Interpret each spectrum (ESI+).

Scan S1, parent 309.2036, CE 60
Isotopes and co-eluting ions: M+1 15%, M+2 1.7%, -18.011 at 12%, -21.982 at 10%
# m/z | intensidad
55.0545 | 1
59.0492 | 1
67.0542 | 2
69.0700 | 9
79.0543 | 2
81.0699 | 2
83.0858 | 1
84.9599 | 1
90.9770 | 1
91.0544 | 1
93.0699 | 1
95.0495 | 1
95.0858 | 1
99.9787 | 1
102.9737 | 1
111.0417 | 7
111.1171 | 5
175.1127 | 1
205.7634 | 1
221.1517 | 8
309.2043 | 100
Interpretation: [M+Na]+ of C16H30O4, probably 2,2,4-Trimethyl-1,3-pentadienol diisobutyrate, CC(C)C(=O)OCC(C)(C)C(OC(=O)C(C)C)C(C)C. Class: Carboxylic acids and derivatives. (p = 0.72). RT = 588 s.
Peak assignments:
- 309.2043: C16H30NaO4+ (precursor)
- 221.1517: C12H22NaO2+
- 111.1171: C8H15+
- 111.0417: C4H8NaO2+
- 95.0858: C7H11+
- 95.0495: C6H7O+
- 93.0699: C7H9+
- 91.0544: C7H7+
- 83.0858: C6H11+
- 81.0699: C6H9+
- 79.0543: C6H7+
- 69.0700: C5H9+
- 67.0542: C5H7+
- 59.0492: C3H7O+
- 55.0545: C4H7+
Candidates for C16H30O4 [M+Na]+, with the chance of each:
- 2,2,4-Trimethyl-1,3-pentadienol diisobutyrate, CC(C)C(=O)OCC(C)(C)C(OC(=O)C(C)C)C(C)C: 0.72
- (3-butanoyloxy-2,2,4-trimethylpentyl) butanoate, CCCC(=O)OCC(C)(C)C(OC(=O)CCC)C(C)C: 0.04
- something else: 0.24

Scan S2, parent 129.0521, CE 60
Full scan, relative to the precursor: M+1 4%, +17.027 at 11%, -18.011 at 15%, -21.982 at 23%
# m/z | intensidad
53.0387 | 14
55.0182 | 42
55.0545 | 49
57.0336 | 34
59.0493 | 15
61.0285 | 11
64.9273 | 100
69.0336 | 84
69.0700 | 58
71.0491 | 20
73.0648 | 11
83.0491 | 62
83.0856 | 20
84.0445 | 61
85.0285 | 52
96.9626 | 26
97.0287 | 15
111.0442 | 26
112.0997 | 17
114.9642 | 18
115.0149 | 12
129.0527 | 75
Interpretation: Composition C4H10NaO3+; not identified further. A better scan would help confirm this. RT = 588 s

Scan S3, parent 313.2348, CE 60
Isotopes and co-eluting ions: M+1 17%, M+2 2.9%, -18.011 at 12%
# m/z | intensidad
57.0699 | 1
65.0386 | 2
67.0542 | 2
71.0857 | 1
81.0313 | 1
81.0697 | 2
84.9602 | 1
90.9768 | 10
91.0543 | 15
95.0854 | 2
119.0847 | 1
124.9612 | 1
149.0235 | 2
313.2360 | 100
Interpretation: Unknown. RT = 590 s

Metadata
Instrument: Thermo Q Exactive Orbitrap
Run details: run type: standard; material: cytokinin standard mix; method: positive mode, data-dependent top5 MS2; chromatography: Reversed phase; ACQUITY UPLC BEH C18 (100 x 2.1mm,1.7um)
Project: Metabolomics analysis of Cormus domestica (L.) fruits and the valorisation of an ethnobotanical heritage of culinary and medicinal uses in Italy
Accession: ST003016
